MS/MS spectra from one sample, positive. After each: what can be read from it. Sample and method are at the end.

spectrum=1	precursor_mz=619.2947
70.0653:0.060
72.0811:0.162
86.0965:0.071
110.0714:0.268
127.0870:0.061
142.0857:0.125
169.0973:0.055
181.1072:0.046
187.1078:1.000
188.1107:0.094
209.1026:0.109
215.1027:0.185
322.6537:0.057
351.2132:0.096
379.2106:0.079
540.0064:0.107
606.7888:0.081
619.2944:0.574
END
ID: Fragments with one fitting formula: 169.0973 C8H13N2O2+, 127.0870 C6H11N2O+, 110.0714 C5H8N3+, 86.0965 C5H12N+, 72.0811 C4H10N+, 70.0653 C4H8N+. Observed at 6.7 min.

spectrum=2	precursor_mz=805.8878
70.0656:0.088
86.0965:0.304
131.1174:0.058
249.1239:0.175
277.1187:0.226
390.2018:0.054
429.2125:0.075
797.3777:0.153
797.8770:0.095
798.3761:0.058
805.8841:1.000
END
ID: Fragments with one fitting formula: 86.0965 C5H12N+, 70.0656 C4H8N+. Observed at 9.5 min.

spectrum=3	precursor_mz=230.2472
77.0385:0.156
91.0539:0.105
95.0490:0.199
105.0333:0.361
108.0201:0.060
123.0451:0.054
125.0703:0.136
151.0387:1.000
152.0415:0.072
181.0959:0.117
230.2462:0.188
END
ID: Unknown. Observed at 11.4 min.

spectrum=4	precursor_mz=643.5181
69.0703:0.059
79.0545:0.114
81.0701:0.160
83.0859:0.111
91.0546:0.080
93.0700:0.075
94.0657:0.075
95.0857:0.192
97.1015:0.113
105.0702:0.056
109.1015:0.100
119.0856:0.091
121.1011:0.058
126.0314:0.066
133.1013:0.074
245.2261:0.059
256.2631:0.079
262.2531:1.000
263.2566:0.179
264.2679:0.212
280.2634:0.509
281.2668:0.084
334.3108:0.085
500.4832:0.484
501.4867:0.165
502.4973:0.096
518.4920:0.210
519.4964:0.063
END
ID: Tentatively CCCCCCCCCC=CCCC=CC(O)C(COP(=O)(O)CCN)NC(=O)CCCCCCCCCCCCCCC or a related isomer (C36H71N2O5P, [M+H]+). This scan alone may not settle the call. Observed at 14.0 min.
Annotated peaks: m/z 69.0703 C5H9+; m/z 79.0545 C6H7+; m/z 81.0701 C6H9+; m/z 83.0859 C6H11+; m/z 91.0546 C7H7+; m/z 93.0700 C7H9+; m/z 94.0657 C6H8N+; m/z 95.0857 C7H11+; m/z 97.1015 C7H13+; m/z 105.0702 C8H9+; m/z 109.1015 C8H13+; m/z 119.0856 C9H11+; m/z 121.1011 C9H13+; m/z 126.0314 C2H9NO3P+; m/z 133.1013 C10H13+; m/z 245.2261 C18H29+; m/z 256.2631 C16H34NO+; m/z 262.2531 C18H32N+; m/z 264.2679 C18H34N+; m/z 280.2634 C18H34NO+; m/z 334.3108 C22H40NO+; m/z 500.4832 C34H62NO+; m/z 502.4973 C34H64NO+; m/z 518.4920 C34H64NO2+
Ranked candidates for C36H71N2O5P [M+H]+: CCCCCCCCCC=CCCC=CC(O)C(COP(=O)(O)CCN)NC(=O)CCCCCCCCCCCCCCC (0.57); not listed (0.43)

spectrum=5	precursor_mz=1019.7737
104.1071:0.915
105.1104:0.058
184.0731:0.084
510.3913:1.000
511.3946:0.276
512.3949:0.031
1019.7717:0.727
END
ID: Tentative composition C52H113N2O12P2+. Observed at 14.5 min.
Annotated peaks: m/z 104.1071 C5H14NO+; m/z 510.3913 C26H57NO6P+; m/z 1019.7717 C52H113N2O12P2+ (precursor)

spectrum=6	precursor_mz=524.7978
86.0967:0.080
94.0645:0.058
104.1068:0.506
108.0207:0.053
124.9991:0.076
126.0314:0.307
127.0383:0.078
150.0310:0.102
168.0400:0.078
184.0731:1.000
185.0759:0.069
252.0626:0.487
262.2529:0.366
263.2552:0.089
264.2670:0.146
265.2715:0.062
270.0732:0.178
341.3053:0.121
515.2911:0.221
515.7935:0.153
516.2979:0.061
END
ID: Fragments with one fitting formula: 168.0400 C6H6N3O3+, 104.1068 C5H14NO+, 94.0645 C6H8N+, 86.0967 C5H12N+. Observed at 14.8 min.

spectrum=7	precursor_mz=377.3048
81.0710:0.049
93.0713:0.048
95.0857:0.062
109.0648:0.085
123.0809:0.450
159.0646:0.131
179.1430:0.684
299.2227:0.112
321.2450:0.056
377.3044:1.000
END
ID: Likely formula C24H40O3 ([M+H]+, ion C24H41O3+). Observed at 15.5 min.
Annotated peaks: m/z 95.0857 C7H11+; m/z 109.0648 C7H9O+; m/z 123.0809 C8H11O+; m/z 179.1430 C12H19O+; m/z 377.3044 C24H41O3+ (precursor)
Ranked candidates for C24H40O3 [M+H]+: CCCCCc1oc(C=CCCCCCCCCCCC(=O)O)c(C)c1C (in silico) (0.14); not listed (0.86)

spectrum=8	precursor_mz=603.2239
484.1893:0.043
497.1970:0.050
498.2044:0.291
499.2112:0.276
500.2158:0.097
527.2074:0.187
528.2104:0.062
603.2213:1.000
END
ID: Tentative composition C35H31N4O6+. Observed at 16.2 min.

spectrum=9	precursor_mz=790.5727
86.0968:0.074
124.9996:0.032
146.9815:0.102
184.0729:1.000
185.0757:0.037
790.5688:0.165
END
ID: Tentative composition C44H82NNaO7P+. Likely class: Glycerophospholipids. Observed at 16.6 min.
Annotated peaks: m/z 86.0968 C5H12N+; m/z 146.9815 C2H5NaO4P+; m/z 790.5688 C44H82NNaO7P+ (precursor)

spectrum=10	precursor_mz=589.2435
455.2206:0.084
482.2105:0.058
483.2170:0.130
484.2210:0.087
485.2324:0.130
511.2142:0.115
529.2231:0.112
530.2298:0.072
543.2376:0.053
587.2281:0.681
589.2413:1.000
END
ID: Tentative composition C35H33N4O5+. Observed at 16.8 min.

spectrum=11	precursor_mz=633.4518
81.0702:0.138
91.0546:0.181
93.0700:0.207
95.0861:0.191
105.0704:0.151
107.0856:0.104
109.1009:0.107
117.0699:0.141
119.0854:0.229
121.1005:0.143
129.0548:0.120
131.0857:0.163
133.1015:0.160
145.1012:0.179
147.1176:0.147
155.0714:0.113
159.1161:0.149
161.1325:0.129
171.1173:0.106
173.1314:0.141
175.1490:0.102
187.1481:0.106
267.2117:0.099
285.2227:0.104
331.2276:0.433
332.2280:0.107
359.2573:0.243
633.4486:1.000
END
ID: Tentative composition C41H61O5+. Observed at 17.4 min.
Annotated peaks: m/z 81.0702 C6H9+; m/z 91.0546 C7H7+; m/z 93.0700 C7H9+; m/z 95.0861 C7H11+; m/z 105.0704 C8H9+; m/z 107.0856 C8H11+; m/z 109.1009 C8H13+; m/z 117.0699 C9H9+; m/z 119.0854 C9H11+; m/z 121.1005 C9H13+; m/z 129.0548 C6H9O3+; m/z 131.0857 C10H11+; m/z 133.1015 C10H13+; m/z 145.1012 C11H13+; m/z 147.1176 C11H15+; m/z 159.1161 C12H15+; m/z 161.1325 C12H17+; m/z 171.1173 C13H15+; m/z 175.1490 C13H19+; m/z 187.1481 C14H19+; m/z 267.2117 C20H27+; m/z 331.2276 C21H31O3+; m/z 359.2573 C23H35O3+; m/z 633.4486 C41H61O5+ (precursor)

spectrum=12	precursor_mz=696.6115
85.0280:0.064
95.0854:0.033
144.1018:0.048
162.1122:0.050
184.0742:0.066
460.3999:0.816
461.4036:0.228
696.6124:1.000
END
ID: Fragments with one fitting formula: 144.1018 C7H14NO2+, 85.0280 C4H5O2+. Observed at 18.7 min.

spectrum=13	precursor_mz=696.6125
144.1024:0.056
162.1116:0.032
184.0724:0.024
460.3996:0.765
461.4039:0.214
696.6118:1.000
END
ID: Candidate ion formulas, none certain: C42H82NO6+, score 0.59. Assuming C42H82NO6+: fragments: 460.3996 C26H54NO5+, 162.1116 C7H16NO3+. Observed at 19.1 min.

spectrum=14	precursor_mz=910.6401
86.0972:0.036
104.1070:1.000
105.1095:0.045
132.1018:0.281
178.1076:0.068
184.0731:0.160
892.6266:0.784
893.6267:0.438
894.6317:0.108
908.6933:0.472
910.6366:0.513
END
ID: Fragments with one fitting formula: 132.1018 C6H14NO2+, 104.1070 C5H14NO+. Observed at 19.5 min.

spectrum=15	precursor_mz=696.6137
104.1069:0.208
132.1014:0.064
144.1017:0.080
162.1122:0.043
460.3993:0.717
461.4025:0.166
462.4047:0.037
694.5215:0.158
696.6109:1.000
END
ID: Candidate ion formulas, none certain: C42H82NO6+, score 0.68. Assuming C42H82NO6+: assigned ions: 460.3993 C26H54NO5+, 162.1122 C7H16NO3+. Observed at 19.9 min.

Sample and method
Organism or sample type: Orbicella faveolata
Instrument: impact II
Preparation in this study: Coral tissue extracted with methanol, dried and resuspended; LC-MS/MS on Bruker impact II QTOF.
Sample: material: coral tissue extract; time: Winter
Study: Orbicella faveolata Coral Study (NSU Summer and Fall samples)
